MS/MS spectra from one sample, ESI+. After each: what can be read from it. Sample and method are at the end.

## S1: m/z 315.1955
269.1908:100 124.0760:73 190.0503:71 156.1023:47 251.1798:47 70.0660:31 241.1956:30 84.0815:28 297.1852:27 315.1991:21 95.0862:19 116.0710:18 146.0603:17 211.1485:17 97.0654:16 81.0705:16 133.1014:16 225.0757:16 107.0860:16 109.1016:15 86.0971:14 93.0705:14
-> Losses from the precursor: H2O to 297.1852, CH2O2 to 269.1908, CH2O2 + H2O to 251.1798, C2H2O3 to 241.1956. Low-mass fragments fit 133.1014 C10H13+, 109.1016 C8H13+, 107.0860 C8H11+, 97.0654 C6H9O+, 95.0862 C7H11+, 93.0705 C7H9+, 86.0971 C5H12N+, 84.0815 C5H10N+, 81.0705 C6H9+, 70.0660 C4H8N+. Possible markers: 84.0815 (lysine or pipecolate immonium), 70.0660 (proline immonium). No confident formula. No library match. RT = 10.6 min

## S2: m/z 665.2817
474.1667:100[C26H24N3O6+] 140.0707:85[C7H10NO2+] 204.0657:74[C11H10NO3+] 303.1342:74[C16H19N2O4+] 313.1185:64[C17H17N2O4+] 475.1743:56[C23H27N2O9+] 174.0551:44[C10H8NO2+] 285.1237:43[C16H17N2O3+] 416.1609:34[C24H22N3O4+] 206.0814:32[C11H12NO3+] 433.1636:16[C21H25N2O8+] 434.1718:15[C24H24N3O5+] 122.0603:14[C7H8NO+] 456.1560:14[C26H22N3O5+] 476.1819:13[C26H26N3O6+] 415.1531:13[C21H23N2O7+] 615.2463:11[C33H35N4O8+] 146.0602:11[C9H8NO+] 447.1797:11 331.1291:10[C17H19N2O5+] 446.1718:10[C25H24N3O5+] 345.1450:9[C18H21N2O5+]
-> Ion formula probably C34H41N4O10+. (p = 0.56). RT = 10.6 min

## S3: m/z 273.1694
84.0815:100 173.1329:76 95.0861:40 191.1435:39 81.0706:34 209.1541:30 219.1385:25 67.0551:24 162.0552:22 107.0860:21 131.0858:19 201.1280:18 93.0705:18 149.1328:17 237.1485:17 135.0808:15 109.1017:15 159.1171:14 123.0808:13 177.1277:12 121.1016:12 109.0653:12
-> Losses from the precursor: 2 H2O to 237.1485, 3 H2O to 219.1385, CH2O2 + H2O to 209.1541. Low-mass fragments fit 173.1329 C13H17+, 159.1171 C12H15+, 149.1328 C11H17+, 131.0858 C10H11+, 121.1016 C9H13+, 109.1017 C8H13+, 107.0860 C8H11+, 95.0861 C7H11+, 93.0705 C7H9+, 84.0815 C5H10N+, 81.0706 C6H9+, 67.0551 C5H7+. Possible markers: 84.0815 (lysine or pipecolate immonium). No confident formula. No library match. RT = 10.6 min

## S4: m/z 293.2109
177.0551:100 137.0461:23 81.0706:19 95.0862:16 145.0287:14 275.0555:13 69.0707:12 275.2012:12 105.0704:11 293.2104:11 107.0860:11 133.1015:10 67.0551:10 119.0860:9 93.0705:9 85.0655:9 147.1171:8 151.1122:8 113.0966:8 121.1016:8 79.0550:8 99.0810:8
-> Ion formula C18H29O3+; adduct and structure open. Much of the strong signal is not assigned to this ion. RT = 10.6 min

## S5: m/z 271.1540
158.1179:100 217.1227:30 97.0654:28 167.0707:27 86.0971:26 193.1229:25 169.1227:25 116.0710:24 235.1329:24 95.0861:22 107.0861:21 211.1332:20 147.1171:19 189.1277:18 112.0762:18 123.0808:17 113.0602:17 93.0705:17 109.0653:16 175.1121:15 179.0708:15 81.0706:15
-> Losses from the precursor: 2 H2O to 235.1329, 3 H2O to 217.1227, C2H4O2 to 211.1332. Low-mass fragments fit 147.1171 C11H15+, 107.0861 C8H11+, 97.0654 C6H9O+, 95.0861 C7H11+, 93.0705 C7H9+, 86.0971 C5H12N+, 81.0706 C6H9+. Possible markers: 86.0971 (leucine or isoleucine immonium). Ranked ion formulas (unconfirmed): C8H24N4O4P+, score 0.29. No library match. RT = 10.6 min

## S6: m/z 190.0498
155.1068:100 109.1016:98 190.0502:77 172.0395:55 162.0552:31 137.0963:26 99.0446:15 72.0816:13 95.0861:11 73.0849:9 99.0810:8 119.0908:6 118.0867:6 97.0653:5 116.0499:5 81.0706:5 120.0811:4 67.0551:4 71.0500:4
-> Likely formula C10H7NO3 ([M+H]+, ion C10H8NO3+). Much of the strong signal is not assigned to this ion. RT = 10.6 min

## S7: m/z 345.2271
155.1068:100[C9H15O2+] 109.1016:90[C8H13+] 137.0963:25[C9H13O+] 99.0446:15[C5H7O2+] 95.0861:14[C7H11+] 299.1107:11 99.0810:9[C6H11O+] 285.1126:9 81.0706:8[C6H9+] 200.1286:8 97.0653:8[C6H9O+] 67.0551:6[C5H7+] 180.0658:5 291.1955:5[C18H27O3+] 69.0707:5[C5H9+] 84.0815:5 186.1129:5 123.0808:4[C8H11O+] 327.0932:4 107.0859:4 119.0859:3 253.0830:3
-> Ion formula probably C18H33O6+. (p = 0.78). RT = 10.7 min

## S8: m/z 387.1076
265.0859:100[C17H13O3+] 297.1122:56[C18H17O4+] 323.0915:41[C19H15O5+] 237.0910:18[C16H13O2+] 291.0654:16[C18H11O4+] 175.0756:8[C11H11O2+] 247.0755:7[C17H11O2+] 233.0599:6[C16H9O2+] 266.0902:5 282.0891:5 250.0626:4 341.1023:3 309.0758:3 234.0674:3 162.0551:3 279.1020:3
-> Tentatively DCA-CC, COc1cc(C2Oc3c(OC)cc(C=CC(=O)O)cc3C2C(=O)O)ccc1O or a related isomer (C20H18O8, [M+H]+). (p = 0.54). RT = 10.7 min.
Candidates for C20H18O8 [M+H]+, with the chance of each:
- COc1cc(C=C2C(=O)OC(c3ccc(O)c(OC)c3)C2C(=O)O)ccc1O (0.08)
- COc1cc(C=C(C(=O)O)C(=Cc2ccc(O)c(OC)c2)C(=O)O)ccc1O (0.06)
- DCA-CC, COc1cc(C2Oc3c(OC)cc(C=CC(=O)O)cc3C2C(=O)O)ccc1O (0.05)
- COc1cc(C=C(C(=O)O)c2c(C=CC(=O)O)ccc(OC)c2O)ccc1O (0.03)
- none of these (0.78)

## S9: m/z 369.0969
265.0862:100[C17H13O3+] 323.0918:30[C19H15O5+] 297.1127:26[C18H17O4+] 237.0912:26[C16H13O2+] 197.1177:17 291.0658:16[C18H11O4+] 247.0757:8[C17H11O2+] 282.0896:7 250.0628:6 233.0601:6[C16H9O2+] 234.0677:5 308.0685:5 148.1122:5 266.0916:5 263.0709:4 179.1071:4 309.0761:3
-> Ion formula probably C20H17O7+. (p = 0.63). RT = 10.7 min.
Candidates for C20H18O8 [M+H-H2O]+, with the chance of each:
- DCA-CC, COc1cc(C2Oc3c(OC)cc(C=CC(=O)O)cc3C2C(=O)O)ccc1O (0.09)
- COc1cc(C=C2C(=O)OC(c3ccc(O)c(OC)c3)C2C(=O)O)ccc1O (0.07)
- Dehydrodiferulic dilactone, COc1cc(C2OC(=O)C3C(c4ccc(O)c(OC)c4)OC(=O)C23)ccc1O (0.07)
- COc1cc(C=C(C(=O)O)C(=Cc2ccc(O)c(OC)c2)C(=O)O)ccc1O (0.03)
- none of these (0.74)

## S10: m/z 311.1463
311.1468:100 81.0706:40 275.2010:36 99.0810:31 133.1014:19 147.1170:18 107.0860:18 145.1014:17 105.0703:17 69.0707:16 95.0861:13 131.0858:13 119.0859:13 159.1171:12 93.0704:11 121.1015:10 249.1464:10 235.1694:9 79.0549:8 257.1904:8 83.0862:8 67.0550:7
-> Low-mass fragments fit 159.1171 C12H15+, 147.1170 C11H15+, 145.1014 C11H13+, 133.1014 C10H13+, 131.0858 C10H11+, 121.1015 C9H13+, 119.0859 C9H11+, 107.0860 C8H11+, 105.0703 C8H9+, 99.0810 C6H11O+, 95.0861 C7H11+, 93.0704 C7H9+, 83.0862 C6H11+, 81.0706 C6H9+, 79.0549 C6H7+, 69.0707 C5H9+, 67.0550 C5H7+. No confident formula. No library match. RT = 10.7 min

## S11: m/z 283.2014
82.0658:100[C5H8N+] 84.0814:94[C5H10N+] 237.1964:60[C14H25N2O+] 219.1862:34[C14H23N2+] 130.0866:30[C6H12NO2+] 283.2019:22[C15H27N2O3+ precursor] 99.0810:16[C6H11O+] 71.0863:13[C5H11+] 89.0603:12 154.1228:11[C9H16NO+] 107.0860:10[C8H11+] 105.0704:8[C8H9+] 156.1385:8[C9H18NO+] 81.0706:7[C6H9+] 121.1015:7[C9H13+] 134.0967:7[C9H12N+] 93.0705:7[C7H9+] 98.0606:7[C5H8NO+] 202.1593:6[C14H20N+] 95.0861:6[C7H11+] 131.0857:6[C10H11+] 79.0550:5[C6H7+]
-> Ion formula C15H27N2O3+; adduct and structure open. A better scan would help confirm this. (p = 0.93). RT = 10.7 min

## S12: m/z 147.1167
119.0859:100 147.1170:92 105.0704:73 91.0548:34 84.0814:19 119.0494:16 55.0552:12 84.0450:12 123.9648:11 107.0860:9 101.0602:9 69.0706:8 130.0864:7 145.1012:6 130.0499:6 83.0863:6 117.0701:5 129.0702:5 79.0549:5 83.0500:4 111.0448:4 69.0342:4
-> Losses from the precursor: C2H4 to 119.0859, C3H6 to 105.0704, C4H8 to 91.0548. Low-mass fragments fit 145.1012 C11H13+, 119.0859 C9H11+, 117.0701 C9H9+, 107.0860 C8H11+, 105.0704 C8H9+, 91.0548 C7H7+, 83.0863 C6H11+, 69.0706 C5H9+, 55.0552 C4H7+. Possible markers: 91.0548 (benzyl or tropylium). No confident formula. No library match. RT = 10.7 min

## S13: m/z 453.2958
124.0396:100[C6H6NO2+] 84.0814:80[C5H10N+] 125.0431:23 435.2873:19[C24H39N2O5+] 288.1964:18[C18H26NO2+] 224.0378:18 389.2822:15[C23H37N2O3+] 371.2710:13[C23H35N2O2+] 294.2149:8 156.0771:7 293.2122:6[C18H29O3+] 70.0659:5[C4H8N+] 407.3105:5 225.0411:5 142.0266:5 81.0706:5[C6H9+] 110.0718:5 290.2120:5[C18H28NO2+] 320.2223:5[C19H30NO3+] 116.0709:5[C5H10NO2+] 406.3072:5 139.0504:5[C6H7N2O2+]
-> Ion formula probably C24H41N2O6+. (p = 0.65). RT = 10.7 min.
Candidates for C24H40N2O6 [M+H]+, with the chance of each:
- C=CCNC(=O)OC1CCC2(C)C(CC(=O)N3CCCC3CO)C(O)CCC2C1(C)CO (0.10)
- CC1CCC2C(C)C(CCCN3CCN(CC(=O)O)CC3)OC3OC4(C)CCC1C32OO4 (0.04)
- none of these (0.86)

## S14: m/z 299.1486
281.0811:100 135.0806:45[C9H11O+] 69.0343:41[C4H5O+] 107.0860:27[C8H11+] 129.0549:19[C6H9O3+] 266.0578:17 111.0445:16[C6H7O2+] 83.0498:15[C5H7O+] 253.0859:11 189.0548:11 85.0290:11[C4H5O2+] 147.0654:7[C6H11O4+] 161.0599:7[C10H9O2+] 239.0706:6 282.0847:6 87.0447:5[C4H7O2+] 103.0395:5[C4H7O3+] 99.0446:4[C5H7O2+] 119.0859:4[C9H11+] 151.0392:4[C8H7O3+] 119.0495:4 217.1225:3
-> Ion formula probably C15H23O6+. This ion alone may not settle the call. (p = 0.67). RT = 10.7 min

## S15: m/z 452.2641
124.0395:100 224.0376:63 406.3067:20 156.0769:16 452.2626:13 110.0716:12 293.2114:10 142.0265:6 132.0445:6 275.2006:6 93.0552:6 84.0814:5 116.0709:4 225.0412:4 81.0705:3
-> Low-mass fragments fit 156.0769 C6H10N3O2+, 110.0716 C5H8N3+, 93.0552 C3H9O3+, 84.0814 C5H10N+. No confident formula. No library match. RT = 10.7 min

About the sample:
Species: Mus musculus
Mass spectrometer: Q-Exactive
Preparation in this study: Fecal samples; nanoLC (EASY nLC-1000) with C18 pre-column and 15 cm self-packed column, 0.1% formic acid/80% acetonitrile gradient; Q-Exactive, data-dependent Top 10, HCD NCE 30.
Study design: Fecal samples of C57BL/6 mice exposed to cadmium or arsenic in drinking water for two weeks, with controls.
Sample metadata: medium: drinking water; time: 2 weeks exposure; strain: C57BL/6; material: feces; method: nanoLC Q-Exactive positive DDA
Title: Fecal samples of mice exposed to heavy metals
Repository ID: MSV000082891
